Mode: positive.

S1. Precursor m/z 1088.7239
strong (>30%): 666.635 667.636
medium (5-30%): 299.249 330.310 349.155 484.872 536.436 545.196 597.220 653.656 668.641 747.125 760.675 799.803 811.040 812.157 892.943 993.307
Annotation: Tentative composition C54H107NO18P+. Observed at 449 s.

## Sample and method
Mass spectrometer: maXis
Run type: blank
Method: C18 reversed phase, ESI, maXis Q-TOF
Study: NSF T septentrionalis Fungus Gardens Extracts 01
